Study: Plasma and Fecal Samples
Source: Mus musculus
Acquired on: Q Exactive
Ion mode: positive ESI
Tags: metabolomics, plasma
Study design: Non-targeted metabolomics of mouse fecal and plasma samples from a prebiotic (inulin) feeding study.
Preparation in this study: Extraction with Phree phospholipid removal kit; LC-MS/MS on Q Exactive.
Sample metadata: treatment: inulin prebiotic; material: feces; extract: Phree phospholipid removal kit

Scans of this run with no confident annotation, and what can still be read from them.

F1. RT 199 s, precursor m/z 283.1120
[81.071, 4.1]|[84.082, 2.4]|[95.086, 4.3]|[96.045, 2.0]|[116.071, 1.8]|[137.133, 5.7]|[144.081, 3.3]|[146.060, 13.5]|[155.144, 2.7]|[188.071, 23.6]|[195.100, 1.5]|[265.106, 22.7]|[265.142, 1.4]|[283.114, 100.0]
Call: Low-mass fragments fit 155.144 C10H19O+, 144.081 C10H10N+, 137.133 C10H17+, 116.071 C5H10NO2+, 96.045 C5H6NO+, 95.086 C7H11+, 84.082 C5H10N+, 81.071 C6H9+.

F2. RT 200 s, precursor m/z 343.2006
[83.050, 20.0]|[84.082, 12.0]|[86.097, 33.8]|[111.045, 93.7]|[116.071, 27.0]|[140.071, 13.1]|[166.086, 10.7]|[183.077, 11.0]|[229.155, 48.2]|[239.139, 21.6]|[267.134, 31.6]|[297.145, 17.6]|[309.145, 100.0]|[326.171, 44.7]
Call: Low-mass fragments fit 116.071 C5H10NO2+, 111.045 C6H7O2+, 86.097 C5H12N+, 84.082 C5H10N+, 83.050 C5H7O+. Often a marker: 86.097 (leucine or isoleucine immonium); isomers are possible.

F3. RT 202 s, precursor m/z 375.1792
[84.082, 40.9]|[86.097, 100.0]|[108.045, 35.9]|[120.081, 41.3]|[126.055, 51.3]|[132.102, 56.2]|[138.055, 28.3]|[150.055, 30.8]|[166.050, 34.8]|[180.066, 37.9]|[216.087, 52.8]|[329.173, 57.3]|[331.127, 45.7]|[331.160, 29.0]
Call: Low-mass fragments fit 132.102 C6H14NO2+, 126.055 C6H8NO2+, 120.081 C8H10N+, 108.045 C6H6NO+, 86.097 C5H12N+, 84.082 C5H10N+. Often a marker: 120.081 (phenylalanine immonium), 86.097 (leucine or isoleucine immonium), 84.082 (lysine or pipecolate immonium); isomers are possible.

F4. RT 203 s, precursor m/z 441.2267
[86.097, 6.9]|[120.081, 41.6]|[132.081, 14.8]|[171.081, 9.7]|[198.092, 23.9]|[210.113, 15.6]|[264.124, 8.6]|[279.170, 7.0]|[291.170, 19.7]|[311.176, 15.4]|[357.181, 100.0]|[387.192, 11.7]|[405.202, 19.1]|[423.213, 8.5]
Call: Low-mass fragments fit 132.081 C9H10N+, 120.081 C8H10N+, 86.097 C5H12N+. Often a marker: 120.081 (phenylalanine immonium); isomers are possible.

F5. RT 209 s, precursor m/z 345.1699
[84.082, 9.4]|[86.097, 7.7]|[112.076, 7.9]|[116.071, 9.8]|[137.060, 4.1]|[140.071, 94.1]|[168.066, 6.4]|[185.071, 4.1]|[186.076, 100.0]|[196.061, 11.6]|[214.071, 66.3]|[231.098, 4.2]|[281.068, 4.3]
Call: Low-mass fragments fit 116.071 C5H10NO2+, 112.076 C6H10NO+, 86.097 C5H12N+, 84.082 C5H10N+.

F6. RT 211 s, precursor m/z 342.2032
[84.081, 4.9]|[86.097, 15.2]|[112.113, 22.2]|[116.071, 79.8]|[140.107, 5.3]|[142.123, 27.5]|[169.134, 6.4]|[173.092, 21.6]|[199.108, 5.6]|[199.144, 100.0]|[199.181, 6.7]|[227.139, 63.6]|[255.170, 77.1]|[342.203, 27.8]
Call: Likely formula C16H27N3O5 ([M+H]+, ion C16H28N3O5+). Estimated probability 0.77.
Peak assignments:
  84.081 C5H10N+
  86.097 C5H12N+
  112.113 C7H14N+
  116.071 C5H10NO2+
  140.107 C8H14NO+
  142.123 C8H16NO+
  169.134 C9H17N2O+
  173.092 C7H13N2O3+
  199.108 C9H15N2O3+
  199.144 C10H19N2O2+
  199.181 C11H23N2O+
  227.139 C11H19N2O3+
  255.170 C13H23N2O3+
  342.203 C16H28N3O5+ precursor

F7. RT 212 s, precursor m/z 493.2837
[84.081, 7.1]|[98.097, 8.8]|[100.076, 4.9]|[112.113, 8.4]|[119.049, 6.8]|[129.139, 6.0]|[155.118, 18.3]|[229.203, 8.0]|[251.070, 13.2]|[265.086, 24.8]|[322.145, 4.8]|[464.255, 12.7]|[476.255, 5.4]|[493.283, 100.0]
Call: [M+H]+ of C28H36N4O4; a weak lead is O=C1C2c3cc(ccc3OC2c2ccc(O)cc2)C2CC(O)=NCCCN1CCCCNCCCN2 or something close to it. Estimated probability 0.51.
Peak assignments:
  84.081 C5H10N+
  98.097 C6H12N+
  100.076 C5H10NO+
  112.113 C7H14N+
  119.049 C8H7O+
  129.139 C7H17N2+
  155.118 C8H15N2O+
  229.203 C11H25N4O+
  251.070 C16H11O3+
  265.086 C17H13O3+
  322.145 C20H20NO3+
  464.255 C27H34N3O4+
  476.255 C28H34N3O4+
  493.283 C28H37N4O4+ precursor
Possible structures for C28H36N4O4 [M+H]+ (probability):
  35% O=C1C2c3cc(ccc3OC2c2ccc(O)cc2)C2CC(O)=NCCCN1CCCCNCCCN2
  12% O=C1CC2NCCCNCCCCN(CCCN1)C(=O)C=Cc1ccc(O)c(c1)Oc1ccc2cc1
  11% O=C1CC2NCCCNCCCCN(CCCN1)C(=O)C1c3c(cccc32)OC1c1ccc(O)cc1
  6% O=C1CC2NCCCCNCCCN(CCCN1)C(=O)C1c3cc2ccc3OC1c1ccc(O)cc1
  36% none of these

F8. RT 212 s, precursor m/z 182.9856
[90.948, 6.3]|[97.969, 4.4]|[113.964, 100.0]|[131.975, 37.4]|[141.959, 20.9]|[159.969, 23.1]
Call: Reads as inorganic or metal-containing ion. Estimated probability 0.80.
